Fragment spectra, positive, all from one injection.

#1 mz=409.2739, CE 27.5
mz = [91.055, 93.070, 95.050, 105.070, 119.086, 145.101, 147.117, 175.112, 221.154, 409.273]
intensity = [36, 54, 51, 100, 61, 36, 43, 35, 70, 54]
ann = ["C7H7+", "C7H9+", "C6H7O+", "C8H9+", "C9H11+", "C11H13+", "C11H15+", "C12H15O+", "C14H21O2+", "precursor"]
Call: Ion C27H37O3+, likely [M+H]+ of C27H36O3; structure open.
Ranked candidates for C27H36O3 [M+H]+: Apo-10'-violaxanthal, CC(C=CC=O)=CC=CC=C(C)C=CC=C(C)C=CC12OC1(C)CC(O)CC2(C)C, p=0.23; CC(C=CC=O)=CC=CC=C(C)C=CC=C(C)C1C=C2C(C)(C)CC(O)CC2(C)O1 (in silico), p=0.05; CC(=O)CCCC(C)(C)C(=O)C=CC(C)=CC=CC(C)=CC=CC=C(C)C=CC=O, p=0.03; other, p=0.69

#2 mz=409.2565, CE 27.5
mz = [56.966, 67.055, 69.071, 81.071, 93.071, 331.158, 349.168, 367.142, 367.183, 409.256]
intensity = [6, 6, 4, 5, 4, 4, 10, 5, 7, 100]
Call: Fragments with one fitting formula: 93.071 C7H9+, 81.071 C6H9+, 69.071 C5H9+, 67.055 C5H7+. Formula: undetermined. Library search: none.

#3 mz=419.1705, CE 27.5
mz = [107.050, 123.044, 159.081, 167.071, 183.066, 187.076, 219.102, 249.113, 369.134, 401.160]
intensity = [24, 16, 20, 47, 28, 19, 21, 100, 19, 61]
ann = ["C7H7O+", "C7H7O2+", "C11H11O+", "C9H11O3+", "C9H11O4+", "C12H11O2+", "C13H15O3+", "C14H17O4+", "C21H21O6+ loss of CH6O2", "C22H25O7+ loss of H2O"]
Call: [M+H]+ of C22H26O8; probably syringaresinol, COc1cc(C2OCC3C(c4cc(OC)c(O)c(OC)c4)OCC23)cc(OC)c1O or a near isomer.
Ranked candidates: syringaresinol, COc1cc(C2OCC3C(c4cc(OC)c(O)c(OC)c4)OCC23)cc(OC)c1O as [M+H]+, p=0.47; COc1cc2c(c(OC)c1O)OCC1Cc3cc(OC)c(O)c(OC)c3C2C1CO as [M+H]+, p=0.04; COc1cc(C2OC(c3cc(OC)c(O)c(OC)c3)C(CO)C2CO)cc(OC)c1O as [M+H-H2O]+, p=0.04; other, p=0.45

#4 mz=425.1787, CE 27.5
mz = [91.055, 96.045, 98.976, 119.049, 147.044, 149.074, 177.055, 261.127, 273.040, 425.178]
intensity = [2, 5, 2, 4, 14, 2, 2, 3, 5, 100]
ann = ["C7H7+", "", "", "C8H7O+", "C9H7O2+", "", "C10H9O3+", "", "", "precursor"]
Call: Best ion formula, uncertain: C19H30NaO9+. The call may need more than this one scan.
Ranked candidates for C19H30O9 [M+Na]+: C=CC(C)(CCC=C(C)C)OC1OC(COC(=O)CC(=O)O)C(O)C(O)C1O, p=0.19; CC(C)=CCCC(C)=CCOC1OC(COC(=O)CC(=O)O)C(O)C(O)C1O, p=0.17; other, p=0.64

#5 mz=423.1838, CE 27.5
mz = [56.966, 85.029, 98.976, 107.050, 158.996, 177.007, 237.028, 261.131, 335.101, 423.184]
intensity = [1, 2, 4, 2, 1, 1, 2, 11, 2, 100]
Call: Precursor loses C6H10O5 to 261.131. Fragments with one fitting formula: 107.050 C7H7O+, 85.029 C4H5O2+. Formula: undetermined. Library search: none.

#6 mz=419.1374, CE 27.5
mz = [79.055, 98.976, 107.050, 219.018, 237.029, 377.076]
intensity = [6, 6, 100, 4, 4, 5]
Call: Fragments with one fitting formula: 107.050 C7H7O+, 79.055 C6H7+. Formula: undetermined. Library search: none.

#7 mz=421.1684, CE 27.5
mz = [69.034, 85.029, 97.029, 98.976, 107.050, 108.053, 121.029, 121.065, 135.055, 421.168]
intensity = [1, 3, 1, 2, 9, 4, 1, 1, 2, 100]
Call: Fragments with one fitting formula: 121.065 C8H9O+, 107.050 C7H7O+, 97.029 C5H5O2+, 85.029 C4H5O2+, 69.034 C4H5O+. Formula: undetermined. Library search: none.

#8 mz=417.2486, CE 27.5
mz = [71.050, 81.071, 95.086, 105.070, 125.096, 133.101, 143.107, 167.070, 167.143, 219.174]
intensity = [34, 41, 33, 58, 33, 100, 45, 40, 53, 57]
ann = ["C4H7O+", "C6H9+", "C7H11+", "C8H9+", "C8H13O+", "C10H13+", "C8H15O2+", "C9H11O3+", "C11H19O+", "C15H23O+"]
Call: Ion C21H37O8+, likely [M+H]+ of C21H36O8; structure open.

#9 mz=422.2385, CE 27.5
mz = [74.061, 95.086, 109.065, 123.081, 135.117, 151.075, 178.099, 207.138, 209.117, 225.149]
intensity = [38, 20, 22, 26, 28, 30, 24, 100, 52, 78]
ann = ["", "C7H11+", "C7H9O+", "C8H11O+", "C10H15+", "C9H11O2+", "C11H14O2+•", "C13H19O2+", "C12H17O3+", "C13H21O3+"]
Call: Best ion formula, uncertain: C19H36NO9+.

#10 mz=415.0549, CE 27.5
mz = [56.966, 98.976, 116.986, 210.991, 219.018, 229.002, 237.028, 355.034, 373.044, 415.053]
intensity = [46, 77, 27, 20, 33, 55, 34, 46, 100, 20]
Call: Probably not a sample metabolite as such: calcium adduct ion, CaC15H19O11+.

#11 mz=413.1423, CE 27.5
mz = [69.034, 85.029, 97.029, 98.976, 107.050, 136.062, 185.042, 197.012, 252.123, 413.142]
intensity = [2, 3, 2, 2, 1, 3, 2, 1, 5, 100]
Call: Fragments with one fitting formula: 136.062 C5H6N5+, 107.050 C7H7O+, 97.029 C5H5O2+, 85.029 C4H5O2+, 69.034 C4H5O+. Formula: undetermined. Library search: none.

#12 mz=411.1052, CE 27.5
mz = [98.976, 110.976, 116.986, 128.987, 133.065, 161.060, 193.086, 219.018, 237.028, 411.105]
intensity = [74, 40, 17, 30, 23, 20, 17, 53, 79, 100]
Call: Formula: undetermined. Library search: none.

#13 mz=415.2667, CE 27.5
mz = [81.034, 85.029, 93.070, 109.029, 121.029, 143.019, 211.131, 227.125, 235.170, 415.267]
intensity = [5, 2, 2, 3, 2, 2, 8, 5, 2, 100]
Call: Fragments with one fitting formula: 109.029 C6H5O2+, 93.070 C7H9+, 85.029 C4H5O2+, 81.034 C5H5O+. Formula: undetermined. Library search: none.

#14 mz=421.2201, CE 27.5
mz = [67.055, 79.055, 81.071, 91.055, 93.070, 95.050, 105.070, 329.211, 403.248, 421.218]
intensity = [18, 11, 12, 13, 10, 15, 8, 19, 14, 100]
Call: Fragments with one fitting formula: 105.070 C8H9+, 95.050 C6H7O+, 93.070 C7H9+, 91.055 C7H7+, 81.071 C6H9+, 79.055 C6H7+, 67.055 C5H7+. Candidate ion formulas, none certain: C21H34NaO7+ 0.10. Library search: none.

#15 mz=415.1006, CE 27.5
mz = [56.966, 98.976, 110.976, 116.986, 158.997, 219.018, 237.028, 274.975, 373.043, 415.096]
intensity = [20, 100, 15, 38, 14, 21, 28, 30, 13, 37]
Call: Probably not a sample metabolite as such: calcium adduct ion, CaC12H25NO12+.

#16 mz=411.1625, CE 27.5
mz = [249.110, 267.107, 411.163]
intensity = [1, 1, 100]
ann = ["C12H18NaO4+", "C10H19O8+", "precursor"]
Call: Best ion formula, uncertain: C18H28NaO9+.

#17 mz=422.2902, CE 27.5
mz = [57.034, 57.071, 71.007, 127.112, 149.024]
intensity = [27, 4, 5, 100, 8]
ann = ["C3H5O+", "C4H9+", "", "C8H15O+", "C8H5O3+"]
Call: Best ion formula, uncertain: C24H40NO5+.

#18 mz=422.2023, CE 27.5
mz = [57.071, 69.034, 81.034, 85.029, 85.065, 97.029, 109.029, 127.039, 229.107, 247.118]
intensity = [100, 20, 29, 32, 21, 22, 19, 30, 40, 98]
ann = ["C4H9+", "C4H5O+", "C5H5O+", "C4H5O2+", "C5H9O+", "C5H5O2+", "C6H5O2+", "C6H7O3+", "C11H17O5+", "C11H19O6+"]
Call: Best ion formula, uncertain: C18H32NO10+.

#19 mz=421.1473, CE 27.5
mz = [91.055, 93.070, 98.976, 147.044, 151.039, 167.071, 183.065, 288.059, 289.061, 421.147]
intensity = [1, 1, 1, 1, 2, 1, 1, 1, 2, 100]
ann = ["C7H7+", "C7H9+", "", "C9H7O2+", "C8H7O3+", "C9H11O3+", "C9H11O4+", "", "", "precursor"]
Call: Best ion formula, uncertain: C19H26NaO9+.

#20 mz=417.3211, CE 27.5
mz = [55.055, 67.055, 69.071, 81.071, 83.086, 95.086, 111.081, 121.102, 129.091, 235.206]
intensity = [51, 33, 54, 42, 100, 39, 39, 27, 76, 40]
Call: Candidate ion formulas, none certain: C23H45O6+ 0.72. If right, neutral C23H44O6, [M+H]+. Under C23H45O6+: main product ions: 129.091 C7H13O2+, 121.102 C9H13+, 111.081 C7H11O+, 95.086 C7H11+, 83.086 C6H11+, 81.071 C6H9+, 69.071 C5H9+, 67.055 C5H7+, 55.055 C4H7+. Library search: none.

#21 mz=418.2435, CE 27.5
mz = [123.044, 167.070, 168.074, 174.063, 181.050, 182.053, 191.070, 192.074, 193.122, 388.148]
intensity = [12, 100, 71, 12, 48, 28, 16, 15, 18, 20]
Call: Fragments with one fitting formula: 123.044 C7H7O2+. Formula: undetermined. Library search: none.

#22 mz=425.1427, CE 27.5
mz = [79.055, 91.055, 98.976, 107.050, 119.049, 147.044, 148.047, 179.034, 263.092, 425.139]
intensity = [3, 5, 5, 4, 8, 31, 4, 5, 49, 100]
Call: Precursor loses C6H10O5 to 263.092. Fragments with one fitting formula: 107.050 C7H7O+, 91.055 C7H7+. Formula: undetermined. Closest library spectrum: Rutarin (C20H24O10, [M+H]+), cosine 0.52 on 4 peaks; too weak to name it. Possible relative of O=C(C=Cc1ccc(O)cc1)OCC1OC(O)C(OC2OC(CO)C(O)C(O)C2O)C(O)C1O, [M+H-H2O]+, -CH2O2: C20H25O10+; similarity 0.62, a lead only.

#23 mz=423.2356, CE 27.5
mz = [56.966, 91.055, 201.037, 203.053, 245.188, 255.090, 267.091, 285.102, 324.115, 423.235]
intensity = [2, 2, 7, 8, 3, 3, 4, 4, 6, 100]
ann = ["", "C7H7+", "C6H10NaO6+", "C6H12NaO6+", "C15H26NaO+", "", "", "", "", "precursor"]
Call: Best ion formula, uncertain: C21H36NaO7+.

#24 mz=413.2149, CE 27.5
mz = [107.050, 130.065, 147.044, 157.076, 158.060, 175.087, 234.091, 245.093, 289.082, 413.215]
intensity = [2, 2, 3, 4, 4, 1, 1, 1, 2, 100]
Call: Fragments with one fitting formula: 157.076 C10H9N2+, 130.065 C9H8N+, 107.050 C7H7O+. Formula: undetermined. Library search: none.

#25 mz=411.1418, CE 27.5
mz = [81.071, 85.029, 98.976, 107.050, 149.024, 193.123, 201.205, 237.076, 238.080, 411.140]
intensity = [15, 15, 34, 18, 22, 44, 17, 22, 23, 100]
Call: Fragments with one fitting formula: 107.050 C7H7O+, 85.029 C4H5O2+, 81.071 C6H9+. Formula: undetermined. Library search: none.

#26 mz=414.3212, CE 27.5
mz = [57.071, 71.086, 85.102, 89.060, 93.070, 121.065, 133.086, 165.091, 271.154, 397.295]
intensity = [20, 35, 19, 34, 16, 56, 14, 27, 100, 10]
ann = ["C4H9+", "C5H11+", "C6H13+", "", "C7H9+", "C8H9O+", "", "C10H13O2+", "C14H23O5+", "C23H41O5+ loss of NH3"]
Call: Ion C23H44NO5+, likely [M+NH4]+ of C23H40O5; structure open.
Ranked candidates for C23H40O5 [M+NH4]+: CCCCCCC(C)(C)c1ccc(OCCOCCOCCOCCO)cc1, p=0.30; other, p=0.70

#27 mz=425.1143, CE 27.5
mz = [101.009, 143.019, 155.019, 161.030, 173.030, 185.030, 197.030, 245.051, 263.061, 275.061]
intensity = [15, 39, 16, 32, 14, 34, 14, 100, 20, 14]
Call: Precursor loses C6H10O5 to 263.061, C6H12O6 to 245.051, C12H20O10 to 101.009. Formula: undetermined. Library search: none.

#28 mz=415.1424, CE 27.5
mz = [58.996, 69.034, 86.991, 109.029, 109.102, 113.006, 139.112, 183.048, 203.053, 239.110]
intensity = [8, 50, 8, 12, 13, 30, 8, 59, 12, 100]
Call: Precursor loses C6H8O6 to 239.110. Candidate ion formulas, none certain: C19H27O8S+ 0.78. If right, neutral C19H26O8S, [M+H]+. Under C19H27O8S+: assigned ions: 239.110 C13H19O2S+, 203.053 C12H11OS+, 183.048 C9H11O2S+, 139.112 C9H15O+, 113.006 C5H5OS+, 109.102 C8H13+, 109.029 C6H5O2+, 86.991 C3H3OS+, 69.034 C4H5O+, 58.996 C2H3S+. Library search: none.

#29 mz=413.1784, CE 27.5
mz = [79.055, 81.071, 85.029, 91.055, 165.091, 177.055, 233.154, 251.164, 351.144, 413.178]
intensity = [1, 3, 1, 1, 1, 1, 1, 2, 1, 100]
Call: Fragments with one fitting formula: 91.055 C7H7+, 85.029 C4H5O2+, 81.071 C6H9+, 79.055 C6H7+. Candidate ion formulas, none certain: C24H29O4S+ 0.50; C18H30NaO9+ 0.47. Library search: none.

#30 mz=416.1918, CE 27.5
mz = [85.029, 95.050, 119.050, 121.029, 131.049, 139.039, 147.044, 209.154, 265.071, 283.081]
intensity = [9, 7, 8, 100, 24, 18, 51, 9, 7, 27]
ann = ["C4H5O2+", "C6H7O+", "C8H7O+", "C7H5O2+", "C9H7O+", "C7H7O3+", "C9H7O2+", "C13H21O2+", "", "C13H15O7+"]
Call: Ion C19H30NO9+, likely [M+NH4]+ of C19H26O9; structure open.
Ranked candidates for C19H26O9 [M+NH4]+: O=C(OCC1OC(OC2CCCCC2O)C(O)C(O)C1O)c1ccc(O)cc1, p=0.38; other, p=0.62

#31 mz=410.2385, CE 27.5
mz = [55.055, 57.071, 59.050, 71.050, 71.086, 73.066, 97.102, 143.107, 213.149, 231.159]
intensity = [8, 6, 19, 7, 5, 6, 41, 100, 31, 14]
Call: Candidate ion formulas, none certain: C18H36NO9+ 0.72. If right, neutral C18H32O9, [M+NH4]+. Under C18H36NO9+: fragments: 231.159 C12H23O4+, 213.149 C12H21O3+, 143.107 C8H15O2+, 97.102 C7H13+, 73.066 C4H9O+, 71.086 C5H11+, 71.050 C4H7O+, 59.050 C3H7O+, 57.071 C4H9+, 55.055 C4H7+. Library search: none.

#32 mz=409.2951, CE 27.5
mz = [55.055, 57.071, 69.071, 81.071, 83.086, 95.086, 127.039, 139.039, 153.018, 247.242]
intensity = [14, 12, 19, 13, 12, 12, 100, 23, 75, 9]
ann = ["C4H7+", "C4H9+", "C5H9+", "C6H9+", "C6H11+", "C7H11+", "C6H7O3+", "C7H7O3+", "C7H5O4+", "C18H31+"]
Call: [M+H]+ of C24H40O5; a weak lead is 14-hydroxy-1-(2,4,6-trihydroxyphenyl)octadecan-1-one, CCCCC(O)CCCCCCCCCCCCC(=O)c1c(O)cc(O)cc1O or something close to it.
Ranked candidates for C24H40O5 [M+H]+: 14-hydroxy-1-(2,4,6-trihydroxyphenyl)octadecan-1-one, CCCCC(O)CCCCCCCCCCCCC(=O)c1c(O)cc(O)cc1O, p=0.18; CCCCCCC(O)CCCCCCCCCCC(=O)c1c(O)cc(O)cc1O (in silico), p=0.05; 4-hydroxy-6-(13-hydroxy-2-oxononadecyl)pyran-2-one, CCCCCCC(O)CCCCCCCCCCC(=O)Cc1cc(O)cc(=O)o1, p=0.04; other, p=0.73

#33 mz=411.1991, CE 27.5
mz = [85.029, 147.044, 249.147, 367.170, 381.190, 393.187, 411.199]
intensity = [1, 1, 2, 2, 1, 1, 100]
ann = ["C4H5O2+", "C9H7O2+", "C13H22NaO3+", "", "C18H30NaO7+ loss of CH2O", "C19H30NaO7+ loss of H2O", "precursor"]
Call: Ion C19H32NaO8+, likely [M+Na]+ of C19H32O8; structure open.

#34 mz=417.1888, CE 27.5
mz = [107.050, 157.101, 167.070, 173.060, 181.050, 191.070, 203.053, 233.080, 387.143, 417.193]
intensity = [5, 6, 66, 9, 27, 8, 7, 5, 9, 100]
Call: Fragments with one fitting formula: 157.101 C12H13+, 107.050 C7H7O+. Candidate ion formulas, none certain: C21H30NaO7+ 0.27. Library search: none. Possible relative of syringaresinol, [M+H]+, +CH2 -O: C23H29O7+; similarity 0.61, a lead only.

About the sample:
Source given for the study: Salix chienii
Acquired on: Q Exactive
Dataset: Reference metabolome of Salix chienii, several tissues, redundant spectra removed
